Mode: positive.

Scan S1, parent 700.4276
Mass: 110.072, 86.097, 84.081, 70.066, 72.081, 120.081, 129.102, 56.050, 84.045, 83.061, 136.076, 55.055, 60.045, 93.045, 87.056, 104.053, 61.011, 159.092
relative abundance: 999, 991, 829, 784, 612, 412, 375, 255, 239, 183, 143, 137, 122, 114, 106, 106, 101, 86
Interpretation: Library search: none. Formula: undetermined. Low-mass fragments fit 159.092 C10H11N2+, 120.081 C8H10N+, 110.072 C5H8N3+, 93.045 C5H5N2+, 87.056 C3H7N2O+, 86.097 C5H12N+, 84.081 C5H10N+, 84.045 C4H6NO+, 83.061 C4H7N2+, 72.081 C4H10N+, 70.066 C4H8N+, 60.045 C2H6NO+, 56.050 C3H6N+, 55.055 C4H7+. Commonly read as 120.081 (phenylalanine immonium), 110.072 (histidine immonium), 86.097 (leucine or isoleucine immonium), though other structures fit. RT = 2.5 min

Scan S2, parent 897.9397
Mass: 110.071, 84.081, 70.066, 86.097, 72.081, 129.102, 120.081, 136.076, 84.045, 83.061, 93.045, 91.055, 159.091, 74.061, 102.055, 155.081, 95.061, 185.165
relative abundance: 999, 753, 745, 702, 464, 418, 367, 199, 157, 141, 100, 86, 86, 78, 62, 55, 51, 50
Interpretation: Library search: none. Formula: undetermined. Low-mass fragments fit 159.091 C10H11N2+, 120.081 C8H10N+, 110.071 C5H8N3+, 102.055 C4H8NO2+, 95.061 C5H7N2+, 93.045 C5H5N2+, 91.055 C7H7+, 86.097 C5H12N+, 84.081 C5H10N+, 84.045 C4H6NO+, 83.061 C4H7N2+, 74.061 C3H8NO+, 72.081 C4H10N+, 70.066 C4H8N+. Commonly read as 120.081 (phenylalanine immonium), 110.071 (histidine immonium), 86.097 (leucine or isoleucine immonium), though other structures fit. RT = 2.5 min

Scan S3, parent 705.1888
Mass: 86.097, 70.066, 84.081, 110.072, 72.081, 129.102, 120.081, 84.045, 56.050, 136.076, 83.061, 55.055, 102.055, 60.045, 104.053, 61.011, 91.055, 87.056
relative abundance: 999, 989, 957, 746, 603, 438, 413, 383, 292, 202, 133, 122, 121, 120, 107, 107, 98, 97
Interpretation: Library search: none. Formula: undetermined. Low-mass fragments fit 120.081 C8H10N+, 110.072 C5H8N3+, 102.055 C4H8NO2+, 91.055 C7H7+, 87.056 C3H7N2O+, 86.097 C5H12N+, 84.081 C5H10N+, 84.045 C4H6NO+, 83.061 C4H7N2+, 72.081 C4H10N+, 70.066 C4H8N+, 60.045 C2H6NO+, 56.050 C3H6N+, 55.055 C4H7+. Commonly read as 120.081 (phenylalanine immonium), 110.072 (histidine immonium), 86.097 (leucine or isoleucine immonium), though other structures fit. RT = 2.5 min

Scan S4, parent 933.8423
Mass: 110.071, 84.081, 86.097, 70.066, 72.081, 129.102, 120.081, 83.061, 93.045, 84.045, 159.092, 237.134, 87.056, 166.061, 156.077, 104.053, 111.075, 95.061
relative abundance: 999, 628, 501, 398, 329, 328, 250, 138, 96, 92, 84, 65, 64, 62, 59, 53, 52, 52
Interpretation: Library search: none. Formula: undetermined. Low-mass fragments fit 159.092 C10H11N2+, 156.077 C6H10N3O2+, 120.081 C8H10N+, 110.071 C5H8N3+, 95.061 C5H7N2+, 93.045 C5H5N2+, 87.056 C3H7N2O+, 86.097 C5H12N+, 84.081 C5H10N+, 84.045 C4H6NO+, 83.061 C4H7N2+, 72.081 C4H10N+, 70.066 C4H8N+. Commonly read as 120.081 (phenylalanine immonium), 110.071 (histidine immonium), 86.097 (leucine or isoleucine immonium), though other structures fit. RT = 2.5 min

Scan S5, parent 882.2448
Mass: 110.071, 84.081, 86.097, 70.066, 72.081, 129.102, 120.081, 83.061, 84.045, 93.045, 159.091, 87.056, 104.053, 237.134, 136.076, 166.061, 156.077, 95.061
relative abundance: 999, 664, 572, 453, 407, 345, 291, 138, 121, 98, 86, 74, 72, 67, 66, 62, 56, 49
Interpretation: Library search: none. Formula: undetermined. Low-mass fragments fit 159.091 C10H11N2+, 156.077 C6H10N3O2+, 120.081 C8H10N+, 110.071 C5H8N3+, 93.045 C5H5N2+, 87.056 C3H7N2O+, 86.097 C5H12N+, 84.081 C5H10N+, 84.045 C4H6NO+, 83.061 C4H7N2+, 72.081 C4H10N+, 70.066 C4H8N+. Commonly read as 120.081 (phenylalanine immonium), 110.071 (histidine immonium), 86.097 (leucine or isoleucine immonium), though other structures fit. RT = 2.5 min

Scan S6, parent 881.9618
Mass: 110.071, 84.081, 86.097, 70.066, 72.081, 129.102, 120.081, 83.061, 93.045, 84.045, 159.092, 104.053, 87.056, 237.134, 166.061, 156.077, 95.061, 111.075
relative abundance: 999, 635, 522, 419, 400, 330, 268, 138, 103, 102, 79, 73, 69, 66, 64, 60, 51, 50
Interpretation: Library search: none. Formula: undetermined. Low-mass fragments fit 159.092 C10H11N2+, 156.077 C6H10N3O2+, 120.081 C8H10N+, 110.071 C5H8N3+, 95.061 C5H7N2+, 93.045 C5H5N2+, 87.056 C3H7N2O+, 86.097 C5H12N+, 84.081 C5H10N+, 84.045 C4H6NO+, 83.061 C4H7N2+, 72.081 C4H10N+, 70.066 C4H8N+. Commonly read as 120.081 (phenylalanine immonium), 110.071 (histidine immonium), 86.097 (leucine or isoleucine immonium), though other structures fit. RT = 2.5 min

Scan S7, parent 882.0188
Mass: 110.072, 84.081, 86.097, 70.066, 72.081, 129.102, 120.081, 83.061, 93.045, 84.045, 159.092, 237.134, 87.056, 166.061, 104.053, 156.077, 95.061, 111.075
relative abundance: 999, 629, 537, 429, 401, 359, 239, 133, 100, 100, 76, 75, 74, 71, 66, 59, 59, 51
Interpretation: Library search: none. Formula: undetermined. Low-mass fragments fit 159.092 C10H11N2+, 156.077 C6H10N3O2+, 120.081 C8H10N+, 110.072 C5H8N3+, 95.061 C5H7N2+, 93.045 C5H5N2+, 87.056 C3H7N2O+, 86.097 C5H12N+, 84.081 C5H10N+, 84.045 C4H6NO+, 83.061 C4H7N2+, 72.081 C4H10N+, 70.066 C4H8N+. Commonly read as 120.081 (phenylalanine immonium), 110.072 (histidine immonium), 86.097 (leucine or isoleucine immonium), though other structures fit. RT = 2.5 min

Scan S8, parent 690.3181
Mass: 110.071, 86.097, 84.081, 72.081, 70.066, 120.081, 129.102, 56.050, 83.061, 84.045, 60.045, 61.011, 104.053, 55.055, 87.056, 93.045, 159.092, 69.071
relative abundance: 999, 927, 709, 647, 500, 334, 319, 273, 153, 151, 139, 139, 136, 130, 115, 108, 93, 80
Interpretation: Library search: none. Formula: undetermined. Low-mass fragments fit 159.092 C10H11N2+, 120.081 C8H10N+, 110.071 C5H8N3+, 93.045 C5H5N2+, 87.056 C3H7N2O+, 86.097 C5H12N+, 84.081 C5H10N+, 84.045 C4H6NO+, 83.061 C4H7N2+, 72.081 C4H10N+, 70.066 C4H8N+, 69.071 C5H9+, 60.045 C2H6NO+, 56.050 C3H6N+, 55.055 C4H7+. Commonly read as 120.081 (phenylalanine immonium), 110.071 (histidine immonium), 86.097 (leucine or isoleucine immonium), though other structures fit. RT = 2.5 min

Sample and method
Instrument: Q Exactive Plus
Preparation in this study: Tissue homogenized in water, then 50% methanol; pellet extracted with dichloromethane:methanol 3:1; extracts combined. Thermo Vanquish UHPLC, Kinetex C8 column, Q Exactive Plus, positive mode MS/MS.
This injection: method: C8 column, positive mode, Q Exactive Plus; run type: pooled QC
Data set: Leishmania-8-13-2020-Hamster-liver-gut-spleen-positive
